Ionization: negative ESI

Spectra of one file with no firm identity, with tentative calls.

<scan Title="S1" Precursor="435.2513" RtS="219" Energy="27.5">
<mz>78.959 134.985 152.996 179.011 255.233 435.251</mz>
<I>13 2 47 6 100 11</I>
<label>"O3P-" "" "" "C5H8O5P-" "" "C21H40O7P- (precursor)"</label>
</scan>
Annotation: Ion C21H40O7P-, likely [M-H]- of C21H41O7P; structure open. Class: Glycerophospholipids.

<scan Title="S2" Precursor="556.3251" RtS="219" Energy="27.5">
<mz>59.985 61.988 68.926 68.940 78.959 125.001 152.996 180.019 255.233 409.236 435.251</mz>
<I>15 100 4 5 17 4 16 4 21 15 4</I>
<label>"" "" "" "" "O3P-" "C2H6O4P-" "" "" "" "C19H38O7P-" "C21H40O7P-"</label>
</scan>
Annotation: Ion formula probably C25H51NO10P-. Another ion of the same compound would help confirm this.

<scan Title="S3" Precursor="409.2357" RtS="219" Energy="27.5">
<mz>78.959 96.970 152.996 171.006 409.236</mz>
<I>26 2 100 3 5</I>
<label>"O3P-" "" "" "" "C19H38O7P- (precursor)"</label>
</scan>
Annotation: Likely the lipid LPA 16:0 (C19H39O7P, [M-H]-).

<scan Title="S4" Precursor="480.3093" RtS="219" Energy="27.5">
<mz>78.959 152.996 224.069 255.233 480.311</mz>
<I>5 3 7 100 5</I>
<label>"O3P-" "" "C7H15NO5P-" "" "C23H47NO7P- (precursor)"</label>
</scan>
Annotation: Ion C23H47NO7P-, likely [M-H]- of C23H48NO7P; structure open.
Chance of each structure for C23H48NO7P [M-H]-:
- CCCCCCCCCCCCCCCC(=O)OCC(O)COP(=O)(O)OCCN(C)C, p=0.30
- something else, p=0.70

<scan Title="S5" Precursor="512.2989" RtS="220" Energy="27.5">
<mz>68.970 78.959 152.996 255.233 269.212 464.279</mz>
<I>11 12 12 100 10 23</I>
<label>"" "O3P-" "" "" "C16H29O3-" "C22H43NO7P- (CH4O2 lost)"</label>
</scan>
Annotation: Ion formula probably C23H47NO9P-.

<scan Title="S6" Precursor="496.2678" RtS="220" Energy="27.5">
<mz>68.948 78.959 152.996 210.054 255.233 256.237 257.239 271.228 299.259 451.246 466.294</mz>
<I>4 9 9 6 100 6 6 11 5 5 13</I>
<label>"" "O3P-" "" "C6H13NO5P-" "" "" "" "C16H31O3-" "C18H35O3-" "C21H40O8P- (CH3NO lost)" ""</label>
</scan>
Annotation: A weak lead: LPS 16:0, C22H44NO9P, [M-H]-.

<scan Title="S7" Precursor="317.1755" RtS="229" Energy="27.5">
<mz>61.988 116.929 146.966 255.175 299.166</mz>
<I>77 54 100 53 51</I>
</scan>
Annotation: Ion formula probably C19H25O4-. Some main peaks are unassigned, so the spectrum may be mixed.

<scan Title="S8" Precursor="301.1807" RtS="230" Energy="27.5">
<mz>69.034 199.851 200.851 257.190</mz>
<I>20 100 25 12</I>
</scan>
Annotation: Ion formula probably C19H25O3-. Some main peaks are unassigned, so the spectrum may be mixed.

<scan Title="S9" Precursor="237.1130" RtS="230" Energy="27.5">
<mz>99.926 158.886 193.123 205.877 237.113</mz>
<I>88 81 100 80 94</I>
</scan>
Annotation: Ion C13H17O4-, likely [M-H]- of C13H18O4; structure open.

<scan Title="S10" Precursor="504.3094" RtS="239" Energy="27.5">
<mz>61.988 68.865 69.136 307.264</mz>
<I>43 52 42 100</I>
<label>"" "" "" "C20H35O2-"</label>
</scan>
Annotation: Ion formula probably C25H47NO7P-.

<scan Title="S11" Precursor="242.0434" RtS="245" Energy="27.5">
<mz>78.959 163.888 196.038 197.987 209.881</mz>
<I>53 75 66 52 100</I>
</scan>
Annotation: Ion formula probably C6H13NO7P-. Some main peaks are unassigned, so the spectrum may be mixed.

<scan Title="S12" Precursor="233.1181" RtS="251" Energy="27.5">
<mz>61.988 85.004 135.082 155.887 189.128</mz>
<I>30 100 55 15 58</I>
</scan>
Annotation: Ion formula probably C14H17O3-.

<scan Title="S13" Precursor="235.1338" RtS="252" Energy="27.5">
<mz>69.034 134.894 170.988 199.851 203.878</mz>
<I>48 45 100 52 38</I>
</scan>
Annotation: Ion formula probably C14H19O3-. Some main peaks are unassigned, so the spectrum may be mixed.

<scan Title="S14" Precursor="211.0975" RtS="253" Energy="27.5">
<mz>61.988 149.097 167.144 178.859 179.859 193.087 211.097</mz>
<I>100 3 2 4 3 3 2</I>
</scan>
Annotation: Ion formula probably C11H15O4-. Some main peaks are unassigned, so the spectrum may be mixed.

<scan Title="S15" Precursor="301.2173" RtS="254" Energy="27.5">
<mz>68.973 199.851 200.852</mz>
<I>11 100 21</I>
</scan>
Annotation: Ion formula probably C20H29O2-. Some main peaks are unassigned, so the spectrum may be mixed.

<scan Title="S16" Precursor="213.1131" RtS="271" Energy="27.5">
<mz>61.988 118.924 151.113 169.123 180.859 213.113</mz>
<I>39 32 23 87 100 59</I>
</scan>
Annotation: Ion formula probably C11H17O4-.
